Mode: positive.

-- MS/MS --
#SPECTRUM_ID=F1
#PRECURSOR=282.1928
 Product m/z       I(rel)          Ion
    282.1900         1000 C12H28NO6+ precursor
    133.0854          281
    177.1126          220   C8H17O4+
     89.0604          218    C4H9O2+
    265.1707          104
    280.1742           56
     93.0748           51
    221.1334           42
    180.0640           40
    260.0892           38
    263.0506           38
    188.0697           35
    135.1031           34
    259.0146           34
    107.0692           32   C4H11O3+
    120.0588           31
    163.0482           31
    186.9481           31
-> Best ion formula, uncertain: C12H28NO6+. This scan alone may not settle the call. Retention 145 s.

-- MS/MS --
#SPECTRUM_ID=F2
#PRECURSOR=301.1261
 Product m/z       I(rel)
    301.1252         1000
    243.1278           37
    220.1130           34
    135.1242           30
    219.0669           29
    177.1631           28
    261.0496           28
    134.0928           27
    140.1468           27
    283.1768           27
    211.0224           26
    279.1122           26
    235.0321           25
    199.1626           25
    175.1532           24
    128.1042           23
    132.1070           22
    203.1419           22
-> Best ion formula, uncertain: C12H22NaO7+. This ion alone may not settle the call. Retention 147 s.

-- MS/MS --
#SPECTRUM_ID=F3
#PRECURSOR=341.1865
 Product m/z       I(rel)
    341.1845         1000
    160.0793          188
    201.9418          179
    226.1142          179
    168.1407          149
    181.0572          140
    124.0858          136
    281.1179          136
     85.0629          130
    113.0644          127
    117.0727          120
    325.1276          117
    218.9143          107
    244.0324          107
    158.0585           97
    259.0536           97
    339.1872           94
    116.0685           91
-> Best ion formula, uncertain: C20H25N2O3+. This scan alone may not settle the call. Some main peaks are unassigned, so the spectrum may be mixed. Retention 136 s.

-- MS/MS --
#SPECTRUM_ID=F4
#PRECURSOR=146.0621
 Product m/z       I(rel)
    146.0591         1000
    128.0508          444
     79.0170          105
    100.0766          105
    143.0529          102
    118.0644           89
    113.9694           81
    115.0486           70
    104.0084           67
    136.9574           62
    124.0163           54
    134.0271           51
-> Mass differences fit H2O to 128.0508. Retention 139 s.

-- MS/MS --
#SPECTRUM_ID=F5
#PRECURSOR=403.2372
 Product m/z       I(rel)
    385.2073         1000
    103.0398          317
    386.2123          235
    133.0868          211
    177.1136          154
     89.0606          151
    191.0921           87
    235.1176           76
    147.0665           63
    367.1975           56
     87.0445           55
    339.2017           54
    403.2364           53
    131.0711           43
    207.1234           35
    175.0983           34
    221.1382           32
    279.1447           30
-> Likely magnesium adduct ion: MgC14H36N4O6Na+. Retention 152 s.

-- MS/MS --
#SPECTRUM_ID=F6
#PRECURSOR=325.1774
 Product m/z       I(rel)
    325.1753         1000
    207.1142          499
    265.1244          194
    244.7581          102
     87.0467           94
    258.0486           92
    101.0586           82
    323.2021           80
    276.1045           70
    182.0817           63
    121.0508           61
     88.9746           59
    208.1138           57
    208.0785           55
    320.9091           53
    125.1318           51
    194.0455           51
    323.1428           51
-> Best ion formula, uncertain: C16H25N2O5+. This scan alone may not settle the call. Retention 134 s.

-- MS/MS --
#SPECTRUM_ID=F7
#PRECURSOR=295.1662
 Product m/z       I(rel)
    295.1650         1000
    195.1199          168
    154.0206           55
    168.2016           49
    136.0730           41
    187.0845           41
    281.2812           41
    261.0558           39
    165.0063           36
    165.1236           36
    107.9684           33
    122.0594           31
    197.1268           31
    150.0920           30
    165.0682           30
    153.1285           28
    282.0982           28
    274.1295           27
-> Best ion formula, uncertain: C15H23N2O4+. This scan alone may not settle the call. Retention 136 s.

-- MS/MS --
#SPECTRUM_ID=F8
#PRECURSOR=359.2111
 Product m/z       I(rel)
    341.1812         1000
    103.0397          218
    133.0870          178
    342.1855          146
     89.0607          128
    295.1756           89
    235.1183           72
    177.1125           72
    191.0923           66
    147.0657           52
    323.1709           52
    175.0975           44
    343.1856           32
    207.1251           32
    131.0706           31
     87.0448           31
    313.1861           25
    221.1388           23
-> Likely magnesium adduct ion: MgC17H35O4S+. Retention 144 s.

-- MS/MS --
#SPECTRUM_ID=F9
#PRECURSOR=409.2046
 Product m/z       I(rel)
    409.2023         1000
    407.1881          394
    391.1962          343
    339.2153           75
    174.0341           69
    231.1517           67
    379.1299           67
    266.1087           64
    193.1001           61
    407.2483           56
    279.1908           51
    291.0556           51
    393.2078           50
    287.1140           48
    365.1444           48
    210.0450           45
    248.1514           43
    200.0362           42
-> No confident match or formula. Retention 145 s.

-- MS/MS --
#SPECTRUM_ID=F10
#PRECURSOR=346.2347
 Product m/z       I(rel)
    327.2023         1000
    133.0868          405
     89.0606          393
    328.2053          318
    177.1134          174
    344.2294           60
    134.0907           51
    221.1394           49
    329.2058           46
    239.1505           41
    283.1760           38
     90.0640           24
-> Tentatively heptaethylene glycol, OCCOCCOCCOCCOCCOCCOCCO (C14H30O8, [M+NH4]+). The selected precursor is its M+2 isotope peak. Retention 142 s.

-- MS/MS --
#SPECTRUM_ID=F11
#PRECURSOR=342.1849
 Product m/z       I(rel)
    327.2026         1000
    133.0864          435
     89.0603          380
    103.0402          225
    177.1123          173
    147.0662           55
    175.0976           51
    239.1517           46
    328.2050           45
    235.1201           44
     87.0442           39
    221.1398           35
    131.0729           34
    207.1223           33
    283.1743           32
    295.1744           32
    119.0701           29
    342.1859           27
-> Likely magnesium adduct ion: MgC18H28N3S+. Retention 144 s.

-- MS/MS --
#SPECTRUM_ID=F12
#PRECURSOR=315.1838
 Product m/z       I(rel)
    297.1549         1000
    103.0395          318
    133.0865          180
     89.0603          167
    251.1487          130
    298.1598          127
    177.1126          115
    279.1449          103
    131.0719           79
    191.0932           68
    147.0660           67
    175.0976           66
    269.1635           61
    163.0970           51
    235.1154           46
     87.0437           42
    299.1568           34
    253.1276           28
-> Likely magnesium adduct ion: MgC15H31O3S+. Retention 133 s.

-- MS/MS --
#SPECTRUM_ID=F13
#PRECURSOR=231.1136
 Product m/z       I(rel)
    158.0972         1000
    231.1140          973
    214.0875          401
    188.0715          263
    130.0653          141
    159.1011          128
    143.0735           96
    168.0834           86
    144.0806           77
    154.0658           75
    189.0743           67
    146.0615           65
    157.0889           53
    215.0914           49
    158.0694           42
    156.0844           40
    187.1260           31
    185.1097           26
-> Ion formula C13H15N2O2+; adduct and structure open. This scan alone may not settle the call. Retention 132 s.

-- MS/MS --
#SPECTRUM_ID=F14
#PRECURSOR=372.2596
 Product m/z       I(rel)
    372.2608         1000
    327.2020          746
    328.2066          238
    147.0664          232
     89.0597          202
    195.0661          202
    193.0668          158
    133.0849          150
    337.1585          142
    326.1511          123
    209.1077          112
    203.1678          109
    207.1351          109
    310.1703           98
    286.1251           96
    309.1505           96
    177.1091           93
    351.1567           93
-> Mass differences fit C2H7N to 327.2020. By mass alone: 89.0597 C4H9O2+. Commonly read as 89.0597 (polyethylene glycol unit), though other structures fit. Retention 141 s.

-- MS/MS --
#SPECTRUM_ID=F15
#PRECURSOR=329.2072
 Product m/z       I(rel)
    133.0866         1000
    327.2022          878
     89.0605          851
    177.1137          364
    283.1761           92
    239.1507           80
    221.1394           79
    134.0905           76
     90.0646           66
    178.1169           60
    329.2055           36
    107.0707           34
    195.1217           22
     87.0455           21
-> By mass alone: 89.0605 C4H9O2+. Commonly read as 89.0605 (polyethylene glycol unit), though other structures fit. Retention 142 s.

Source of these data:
Organism or sample type: Homo sapiens
Instrument: maXis impact HD
Method: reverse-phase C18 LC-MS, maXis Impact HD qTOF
Material: stool (fecal swab)
Extract: 90% ethanol-water
Title: American Gut Phase 1 - Metabolomics
MassIVE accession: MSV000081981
